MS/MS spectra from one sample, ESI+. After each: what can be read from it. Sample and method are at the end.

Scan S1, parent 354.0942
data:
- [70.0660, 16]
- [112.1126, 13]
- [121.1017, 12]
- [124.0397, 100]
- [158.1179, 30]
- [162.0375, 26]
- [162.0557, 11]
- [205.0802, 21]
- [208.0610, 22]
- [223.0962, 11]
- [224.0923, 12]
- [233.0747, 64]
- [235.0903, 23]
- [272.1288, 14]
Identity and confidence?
By mass alone: 121.1017 C9H13+, 112.1126 C7H14N+, 70.0660 C4H8N+. Commonly read as 70.0660 (proline immonium), though other structures fit. tR 9.8 min.

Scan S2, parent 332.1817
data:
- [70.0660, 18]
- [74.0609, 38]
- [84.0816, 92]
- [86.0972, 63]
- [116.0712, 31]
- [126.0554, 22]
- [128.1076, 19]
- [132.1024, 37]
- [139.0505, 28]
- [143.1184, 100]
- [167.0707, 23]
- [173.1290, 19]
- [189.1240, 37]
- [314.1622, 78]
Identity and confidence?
By mass alone: 139.0505 C6H7N2O2+, 116.0712 C5H10NO2+, 86.0972 C5H12N+, 84.0816 C5H10N+, 74.0609 C3H8NO+, 70.0660 C4H8N+. Commonly read as 86.0972 (leucine or isoleucine immonium), 84.0816 (lysine or pipecolate immonium), 70.0660 (proline immonium), though other structures fit. tR 9.7 min.

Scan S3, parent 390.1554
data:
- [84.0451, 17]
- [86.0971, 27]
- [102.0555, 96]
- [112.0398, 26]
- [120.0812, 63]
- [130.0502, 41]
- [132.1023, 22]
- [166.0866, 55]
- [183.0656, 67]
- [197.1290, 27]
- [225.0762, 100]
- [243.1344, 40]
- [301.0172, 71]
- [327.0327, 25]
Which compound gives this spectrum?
C20H24NO7+; most likely C20H23NO7 as [M+H]+. No structure assigned. Confidence 0.72. tR 9.6 min.
Peak assignments: 84.0451 C4H6NO+ | 86.0971 C5H12N+ | 102.0555 C4H8NO2+ | 112.0398 C5H6NO2+ | 120.0812 C8H10N+ | 130.0502 C5H8NO3+ | 132.1023 C6H14NO2+ | 166.0866 C9H12NO2+ | 183.0656 C9H11O4+ | 225.0762 C11H13O5+

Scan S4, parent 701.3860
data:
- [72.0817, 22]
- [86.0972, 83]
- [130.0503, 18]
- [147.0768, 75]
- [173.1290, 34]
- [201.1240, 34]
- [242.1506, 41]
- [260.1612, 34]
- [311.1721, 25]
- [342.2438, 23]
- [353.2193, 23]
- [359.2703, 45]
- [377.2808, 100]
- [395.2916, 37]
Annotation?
Neutral losses: C12H20O10 to 377.2808. By mass alone: 147.0768 C5H11N2O3+, 130.0503 C5H8NO3+, 86.0972 C5H12N+, 72.0817 C4H10N+. Commonly read as 86.0972 (leucine or isoleucine immonium), though other structures fit. tR 9.6 min.

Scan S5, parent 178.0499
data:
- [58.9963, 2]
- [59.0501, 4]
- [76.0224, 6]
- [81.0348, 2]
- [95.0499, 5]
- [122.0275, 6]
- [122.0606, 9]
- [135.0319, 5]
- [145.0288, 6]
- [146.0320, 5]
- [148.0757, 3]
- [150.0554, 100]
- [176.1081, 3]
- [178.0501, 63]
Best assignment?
C9H8NO3+; most likely C9H7NO3 as [M+H]+. No structure assigned. Confidence 0.80. tR 9.6 min.
Structure candidates for C9H7NO3 [M+H]+, most likely first: 5-Methoxyisatin, COc1ccc2c(c1)C(=O)C(=O)N2: 0.18 | something else: 0.82
Peak assignments: 95.0499 C6H7O+ (C3HNO2 lost) | 122.0606 C7H8NO+ (C2O2 lost) | 150.0554 C8H8NO2+ (CO lost) | 178.0501 C9H8NO3+ precursor

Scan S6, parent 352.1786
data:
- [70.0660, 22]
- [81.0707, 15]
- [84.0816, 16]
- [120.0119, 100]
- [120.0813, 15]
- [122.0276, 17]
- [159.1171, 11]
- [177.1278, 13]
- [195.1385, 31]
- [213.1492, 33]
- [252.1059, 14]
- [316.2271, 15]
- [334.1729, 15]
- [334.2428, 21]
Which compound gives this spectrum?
C15H30NO6S+; most likely C15H29NO6S as [M+H]+. No structure assigned. Confidence 0.77. tR 9.6 min.
Peak assignments: 70.0660 C4H8N+ | 81.0707 C6H9+ | 84.0816 C5H10N+ | 120.0119 C3H6NO2S+ | 120.0813 C8H10N+ | 122.0276 C3H8NO2S+ | 159.1171 C12H15+ | 177.1278 C12H17O+ | 195.1385 C12H19O2+ | 213.1492 C12H21O3+ | 252.1059 C13H18NO2S+

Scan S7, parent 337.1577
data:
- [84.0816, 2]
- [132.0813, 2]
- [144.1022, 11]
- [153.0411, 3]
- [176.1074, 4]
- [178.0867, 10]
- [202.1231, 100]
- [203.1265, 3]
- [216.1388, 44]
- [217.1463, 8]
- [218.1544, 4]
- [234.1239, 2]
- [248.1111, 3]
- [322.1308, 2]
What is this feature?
Ranked ion formulas (unconfirmed): C17H25N2O3S+ 0.16. tR 9.9 min.

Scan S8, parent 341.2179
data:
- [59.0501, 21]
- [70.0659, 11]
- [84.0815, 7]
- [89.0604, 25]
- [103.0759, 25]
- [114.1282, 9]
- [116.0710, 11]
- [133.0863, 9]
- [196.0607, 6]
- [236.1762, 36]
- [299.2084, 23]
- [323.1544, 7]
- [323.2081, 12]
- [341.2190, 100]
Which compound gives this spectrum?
C16H29N4O4+; most likely C16H28N4O4 as [M+H]+. No structure assigned. Confidence 0.87. tR 9.9 min.
Peak assignments: 59.0501 C3H7O+ | 70.0659 C4H8N+ | 84.0815 C5H10N+ | 103.0759 C5H11O2+ | 114.1282 C7H16N+ | 116.0710 C5H10NO2+ | 196.0607 C9H10NO4+ | 236.1762 C13H22N3O+ | 299.2084 C14H27N4O3+ (C2H2O lost) | 323.2081 C16H27N4O3+ (H2O lost) | 341.2190 C16H29N4O4+ precursor

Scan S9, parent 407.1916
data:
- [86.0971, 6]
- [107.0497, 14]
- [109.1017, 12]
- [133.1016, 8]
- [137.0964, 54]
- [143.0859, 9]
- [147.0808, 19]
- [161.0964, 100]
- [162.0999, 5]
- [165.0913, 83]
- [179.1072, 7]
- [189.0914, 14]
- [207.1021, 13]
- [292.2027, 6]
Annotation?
[M+H]+ of C18H30O10; a weak lead is CC(=CC=CCC(C)C(O)CC(=O)O)C(=O)OCC(O)C(O)C(O)C(O)CO or something close to it. Confidence 0.51. tR 9.9 min.
Structure candidates for C18H30O10 [M+H]+, most likely first: CC(=CC=CCC(C)C(O)CC(=O)O)C(=O)OCC(O)C(O)C(O)C(O)CO: 0.47 | something else: 0.53
Peak assignments: 107.0497 C7H7O+ | 109.1017 C8H13+ | 133.1016 C10H13+ | 137.0964 C9H13O+ | 143.0859 C11H11+ | 147.0808 C10H11O+ | 161.0964 C11H13O+ | 165.0913 C10H13O2+ | 179.1072 C11H15O2+ | 189.0914 C12H13O2+ | 207.1021 C12H15O3+

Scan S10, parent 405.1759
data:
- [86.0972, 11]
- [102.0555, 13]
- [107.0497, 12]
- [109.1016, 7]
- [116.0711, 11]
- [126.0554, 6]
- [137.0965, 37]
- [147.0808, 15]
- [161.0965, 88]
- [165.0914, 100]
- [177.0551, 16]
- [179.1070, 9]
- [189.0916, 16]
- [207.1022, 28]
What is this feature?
By mass alone: 116.0711 C5H10NO2+, 109.1016 C8H13+, 107.0497 C7H7O+, 102.0555 C4H8NO2+, 86.0972 C5H12N+. tR 9.9 min.

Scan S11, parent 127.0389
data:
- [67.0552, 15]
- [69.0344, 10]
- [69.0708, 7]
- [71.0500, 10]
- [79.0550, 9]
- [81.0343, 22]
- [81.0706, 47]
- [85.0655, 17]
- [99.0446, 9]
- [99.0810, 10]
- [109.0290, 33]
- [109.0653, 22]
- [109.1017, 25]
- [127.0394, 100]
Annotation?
Composition C6H7O3+; not identified further. tR 9.9 min.

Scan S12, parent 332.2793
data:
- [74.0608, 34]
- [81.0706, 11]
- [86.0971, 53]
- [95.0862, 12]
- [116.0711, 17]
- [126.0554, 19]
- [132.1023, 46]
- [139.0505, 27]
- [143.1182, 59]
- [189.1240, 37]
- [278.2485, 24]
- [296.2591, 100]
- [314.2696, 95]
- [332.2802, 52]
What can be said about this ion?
C18H38NO4+; most likely C18H37NO4 as [M+H]+. No structure assigned. Confidence 0.82. tR 9.8 min.
Peak assignments: 74.0608 C3H8NO+ | 81.0706 C6H9+ | 86.0971 C5H12N+ | 95.0862 C7H11+ | 116.0711 C5H10NO2+ | 126.0554 C6H8NO2+ | 132.1023 C6H14NO2+ | 278.2485 C18H32NO+ (3 H2O lost) | 296.2591 C18H34NO2+ (2 H2O lost) | 314.2696 C18H36NO3+ (H2O lost) | 332.2802 C18H38NO4+ precursor

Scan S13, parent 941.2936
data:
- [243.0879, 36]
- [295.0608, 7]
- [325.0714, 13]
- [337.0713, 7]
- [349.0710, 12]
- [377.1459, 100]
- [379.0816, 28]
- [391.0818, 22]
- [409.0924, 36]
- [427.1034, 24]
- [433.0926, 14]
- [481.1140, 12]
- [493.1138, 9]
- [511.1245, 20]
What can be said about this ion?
Best ion formula, uncertain: C42H53O24+. Confidence 0.57. tR 9.6 min.
Peak assignments: 243.0879 C11H15O6+ | 295.0608 C17H11O5+ | 325.0714 C18H13O6+ | 337.0713 C19H13O6+ | 349.0710 C20H13O6+ | 377.1459 C16H25O10+ | 379.0816 C21H15O7+ | 391.0818 C22H15O7+ | 409.0924 C22H17O8+ | 427.1034 C22H19O9+ | 433.0926 C24H17O8+ | 481.1140 C25H21O10+ | 493.1138 C26H21O10+ | 511.1245 C26H23O11+

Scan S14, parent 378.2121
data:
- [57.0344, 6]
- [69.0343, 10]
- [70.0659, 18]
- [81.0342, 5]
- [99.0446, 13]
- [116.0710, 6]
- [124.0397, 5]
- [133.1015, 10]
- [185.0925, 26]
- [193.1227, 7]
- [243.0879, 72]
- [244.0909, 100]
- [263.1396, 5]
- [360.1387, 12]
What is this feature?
By mass alone: 133.1015 C10H13+, 116.0710 C5H10NO2+, 99.0446 C5H7O2+, 70.0659 C4H8N+, 69.0343 C4H5O+, 57.0344 C3H5O+. Commonly read as 70.0659 (proline immonium), though other structures fit. tR 9.6 min.

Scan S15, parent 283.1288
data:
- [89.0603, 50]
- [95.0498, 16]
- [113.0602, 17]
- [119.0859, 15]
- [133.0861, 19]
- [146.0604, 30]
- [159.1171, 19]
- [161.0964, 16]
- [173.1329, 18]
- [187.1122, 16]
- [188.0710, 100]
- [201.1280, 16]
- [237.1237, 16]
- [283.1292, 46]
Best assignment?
Best ion formula, uncertain: C13H19N2O5+. A better scan would help confirm this. Confidence 0.87. tR 9.7 min.
Peak assignments: 89.0603 C4H9O2+ | 95.0498 C6H7O+ | 113.0602 C6H9O2+ | 119.0859 C9H11+ | 133.0861 C6H13O3+ | 146.0604 C9H8NO+ | 159.1171 C12H15+ | 161.0964 C11H13O+ | 188.0710 C11H10NO2+ (C2H9NO3 lost) | 237.1237 C12H17N2O3+ (CH2O2 lost) | 283.1292 C13H19N2O5+ precursor

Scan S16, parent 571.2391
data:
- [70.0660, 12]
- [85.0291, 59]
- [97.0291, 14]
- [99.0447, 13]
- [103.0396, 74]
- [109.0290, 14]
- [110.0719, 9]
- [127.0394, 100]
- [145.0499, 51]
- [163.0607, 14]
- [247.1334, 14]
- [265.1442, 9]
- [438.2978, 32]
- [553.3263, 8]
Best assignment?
Neutral losses: C12H20O10 to 247.1334. By mass alone: 109.0290 C6H5O2+, 103.0396 C4H7O3+, 99.0447 C5H7O2+, 97.0291 C5H5O2+, 85.0291 C4H5O2+, 70.0660 C4H8N+. tR 9.7 min.

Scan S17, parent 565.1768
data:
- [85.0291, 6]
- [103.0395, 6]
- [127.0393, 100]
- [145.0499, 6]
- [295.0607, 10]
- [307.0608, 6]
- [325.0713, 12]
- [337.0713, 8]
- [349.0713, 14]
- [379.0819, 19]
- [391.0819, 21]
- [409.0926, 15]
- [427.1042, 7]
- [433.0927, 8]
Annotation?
By mass alone: 103.0395 C4H7O3+, 85.0291 C4H5O2+. tR 9.5 min.

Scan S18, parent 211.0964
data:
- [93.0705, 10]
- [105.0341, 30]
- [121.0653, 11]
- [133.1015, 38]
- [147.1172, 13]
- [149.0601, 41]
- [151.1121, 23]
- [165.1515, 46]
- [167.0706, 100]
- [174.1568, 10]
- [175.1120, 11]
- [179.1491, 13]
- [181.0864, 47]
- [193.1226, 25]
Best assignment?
C11H15O4+; most likely C11H14O4 as [M+H]+. No structure assigned. Confidence 0.85. tR 9.7 min.
Structure candidates for C11H14O4 [M+H]+, most likely first: Sinapyl alcohol, COc1cc(C=CCO)cc(OC)c1O: 0.17 | something else: 0.83
Peak assignments: 93.0705 C7H9+ | 105.0341 C7H5O+ | 121.0653 C8H9O+ (C3H6O3 lost) | 133.1015 C10H13+ (CH2O4 lost) | 149.0601 C9H9O2+ (C2H6O2 lost) | 167.0706 C9H11O3+ (C2H4O lost) | 181.0864 C10H13O3+ (CH2O lost)

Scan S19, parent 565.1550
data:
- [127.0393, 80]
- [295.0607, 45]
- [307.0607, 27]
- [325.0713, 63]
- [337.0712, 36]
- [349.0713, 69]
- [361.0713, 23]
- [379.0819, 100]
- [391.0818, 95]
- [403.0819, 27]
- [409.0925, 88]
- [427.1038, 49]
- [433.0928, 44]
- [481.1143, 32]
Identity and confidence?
Composition C26H29O14+; not identified further. Confidence 0.99. tR 9.8 min.
Peak assignments: 127.0393 C6H7O3+ | 295.0607 C17H11O5+ | 307.0607 C18H11O5+ | 325.0713 C18H13O6+ | 337.0712 C19H13O6+ | 403.0819 C23H15O7+ | 427.1038 C22H19O9+ | 433.0928 C24H17O8+ | 481.1143 C25H21O10+ (CH8O4 lost)

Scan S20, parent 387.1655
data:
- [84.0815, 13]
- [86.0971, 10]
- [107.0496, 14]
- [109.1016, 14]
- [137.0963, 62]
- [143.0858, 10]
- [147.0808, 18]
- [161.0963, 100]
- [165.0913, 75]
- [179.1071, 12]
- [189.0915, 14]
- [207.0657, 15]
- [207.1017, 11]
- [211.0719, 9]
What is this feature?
Neutral losses: C6H12O6 to 207.1017. By mass alone: 143.0858 C11H11+, 109.1016 C8H13+, 86.0971 C5H12N+, 84.0815 C5H10N+. tR 9.9 min.

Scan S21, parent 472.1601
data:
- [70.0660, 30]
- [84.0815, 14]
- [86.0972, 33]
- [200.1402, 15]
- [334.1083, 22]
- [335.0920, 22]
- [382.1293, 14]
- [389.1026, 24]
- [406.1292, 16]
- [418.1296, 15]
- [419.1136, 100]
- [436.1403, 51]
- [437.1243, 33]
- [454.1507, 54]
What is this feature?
Best ion formula, uncertain: C24H26NO9+. Confidence 0.83. tR 9.6 min.
Peak assignments: 70.0660 C4H8N+ | 84.0815 C5H10N+ | 86.0972 C5H12N+ | 334.1083 C20H16NO4+ | 335.0920 C20H15O5+ | 382.1293 C21H20NO6+ (C3H6O3 lost) | 389.1026 C23H17O6+ (CH9NO3 lost) | 406.1292 C23H20NO6+ (CH6O3 lost) | 418.1296 C24H20NO6+ (3 H2O lost) | 419.1136 C24H19O7+ (2 H2O + NH3 lost) | 436.1403 C24H22NO7+ (2 H2O lost) | 437.1243 C24H21O8+ (H2O + NH3 lost) | 454.1507 C24H24NO8+ (H2O lost)

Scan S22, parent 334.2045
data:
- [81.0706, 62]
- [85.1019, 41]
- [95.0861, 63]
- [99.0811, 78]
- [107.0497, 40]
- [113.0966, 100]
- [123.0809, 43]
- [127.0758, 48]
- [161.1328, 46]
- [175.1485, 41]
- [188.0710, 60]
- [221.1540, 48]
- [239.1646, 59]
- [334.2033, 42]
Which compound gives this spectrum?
Best ion formula, uncertain: C19H28NO4+. Confidence 0.74. tR 9.7 min.
Peak assignments: 81.0706 C6H9+ | 85.1019 C6H13+ | 95.0861 C7H11+ | 99.0811 C6H11O+ | 107.0497 C7H7O+ | 113.0966 C7H13O+ | 123.0809 C8H11O+ | 127.0758 C7H11O2+ | 161.1328 C12H17+ | 175.1485 C13H19+ | 188.0710 C11H10NO2+ | 221.1540 C14H21O2+ | 239.1646 C14H23O3+ (C5H5NO lost) | 334.2033 C19H28NO4+ precursor

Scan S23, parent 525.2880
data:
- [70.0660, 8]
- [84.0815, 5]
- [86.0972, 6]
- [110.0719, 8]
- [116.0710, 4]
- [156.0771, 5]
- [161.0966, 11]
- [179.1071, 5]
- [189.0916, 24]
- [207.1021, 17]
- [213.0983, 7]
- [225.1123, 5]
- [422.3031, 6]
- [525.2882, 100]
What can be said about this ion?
By mass alone: 156.0771 C6H10N3O2+, 116.0710 C5H10NO2+, 86.0972 C5H12N+, 84.0815 C5H10N+, 70.0660 C4H8N+. Commonly read as 86.0972 (leucine or isoleucine immonium), 84.0815 (lysine or pipecolate immonium), 70.0660 (proline immonium), though other structures fit. tR 9.9 min.

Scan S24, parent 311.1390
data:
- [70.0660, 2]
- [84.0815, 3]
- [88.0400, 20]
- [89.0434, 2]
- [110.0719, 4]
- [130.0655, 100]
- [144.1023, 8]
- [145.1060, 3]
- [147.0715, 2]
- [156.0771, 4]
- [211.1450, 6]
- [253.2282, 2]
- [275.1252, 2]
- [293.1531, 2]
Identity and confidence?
By mass alone: 130.0655 C9H8N+, 88.0400 C3H6NO2+. Commonly read as 130.0655 (indole methylene), though other structures fit. tR 9.7 min.

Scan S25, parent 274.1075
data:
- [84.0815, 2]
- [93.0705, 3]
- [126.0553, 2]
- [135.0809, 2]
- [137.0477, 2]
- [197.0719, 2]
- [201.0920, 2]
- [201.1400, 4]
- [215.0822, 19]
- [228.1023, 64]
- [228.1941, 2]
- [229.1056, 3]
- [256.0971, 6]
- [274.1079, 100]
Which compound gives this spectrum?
Best ion formula, uncertain: C15H16NO4+. A better scan would help confirm this. Confidence 0.81. tR 9.6 min.
Peak assignments: 93.0705 C7H9+ | 228.1023 C14H14NO2+ (CH2O2 lost) | 256.0971 C15H14NO3+ (H2O lost) | 274.1079 C15H16NO4+ precursor

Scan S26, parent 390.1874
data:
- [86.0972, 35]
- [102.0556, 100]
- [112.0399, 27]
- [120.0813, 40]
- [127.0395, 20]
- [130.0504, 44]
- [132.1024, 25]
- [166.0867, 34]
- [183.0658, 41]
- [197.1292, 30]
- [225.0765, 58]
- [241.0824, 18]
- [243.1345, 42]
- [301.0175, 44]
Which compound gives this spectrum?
Best ion formula, uncertain: C16H28N3O8+. Confidence 0.59. tR 9.7 min.
Structure candidates for C16H27N3O8 [M+H]+, most likely first: Glu-Glu-Ile, CCC(C)C(NC(=O)C(CCC(=O)O)NC(=O)C(N)CCC(=O)O)C(=O)O: 0.19 | Glu-Glu-Leu, CC(C)CC(NC(=O)C(CCC(=O)O)NC(=O)C(N)CCC(=O)O)C(=O)O: 0.14 | something else: 0.67
Peak assignments: 86.0972 C5H12N+ | 102.0556 C4H8NO2+ | 112.0399 C5H6NO2+ | 120.0813 C8H10N+ | 127.0395 C6H7O3+ | 130.0504 C5H8NO3+ | 132.1024 C6H14NO2+ | 166.0867 C9H12NO2+ | 183.0658 C9H11O4+ | 197.1292 C10H17N2O2+ | 225.0765 C11H13O5+ | 241.0824 C10H13N2O5+ | 243.1345 C11H19N2O4+

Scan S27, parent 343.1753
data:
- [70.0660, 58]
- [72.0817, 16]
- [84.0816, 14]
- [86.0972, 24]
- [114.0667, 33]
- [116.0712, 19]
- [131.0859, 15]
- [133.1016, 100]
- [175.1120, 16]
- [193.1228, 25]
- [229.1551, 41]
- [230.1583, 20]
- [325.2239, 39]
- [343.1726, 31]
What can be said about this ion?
By mass alone: 133.1016 C10H13+, 131.0859 C10H11+, 116.0712 C5H10NO2+, 86.0972 C5H12N+, 84.0816 C5H10N+, 72.0817 C4H10N+, 70.0660 C4H8N+. Commonly read as 86.0972 (leucine or isoleucine immonium), 70.0660 (proline immonium), though other structures fit. tR 9.6 min.

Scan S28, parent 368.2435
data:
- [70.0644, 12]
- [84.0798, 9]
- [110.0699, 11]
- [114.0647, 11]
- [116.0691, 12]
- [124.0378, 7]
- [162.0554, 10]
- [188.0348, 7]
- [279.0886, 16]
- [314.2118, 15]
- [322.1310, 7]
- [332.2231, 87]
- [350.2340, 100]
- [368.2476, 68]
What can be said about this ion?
Neutral losses: H2O to 350.2340, 2 H2O to 332.2231, 3 H2O to 314.2118. Ranked ion formulas (unconfirmed): C20H34NO5+ 0.93. The first would be C20H33NO5 as [M+H]+. Under C20H34NO5+: fragment formulas: 350.2340 C20H32NO4+, 332.2231 C20H30NO3+, 314.2118 C20H28NO2+, 162.0554 C9H8NO2+. tR 9.6 min.

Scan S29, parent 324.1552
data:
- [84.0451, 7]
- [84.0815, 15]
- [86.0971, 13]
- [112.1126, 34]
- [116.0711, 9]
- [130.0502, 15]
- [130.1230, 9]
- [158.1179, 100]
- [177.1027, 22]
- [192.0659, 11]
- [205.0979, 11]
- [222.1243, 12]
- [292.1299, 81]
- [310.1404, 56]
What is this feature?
Neutral losses: CH4O to 292.1299. By mass alone: 130.0502 C5H8NO3+, 116.0711 C5H10NO2+, 112.1126 C7H14N+, 86.0971 C5H12N+, 84.0815 C5H10N+, 84.0451 C4H6NO+. Ranked ion formulas (unconfirmed): C15H22N3O5+ 0.31. tR 9.8 min.

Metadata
Sample origin: Mus musculus
Instrument: Q-Exactive
Study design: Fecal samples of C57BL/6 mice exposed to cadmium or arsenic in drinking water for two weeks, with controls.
Material: feces
Medium: drinking water
Strain: C57BL/6
Time: 2 weeks exposure
Method: nanoLC Q-Exactive positive DDA
Project: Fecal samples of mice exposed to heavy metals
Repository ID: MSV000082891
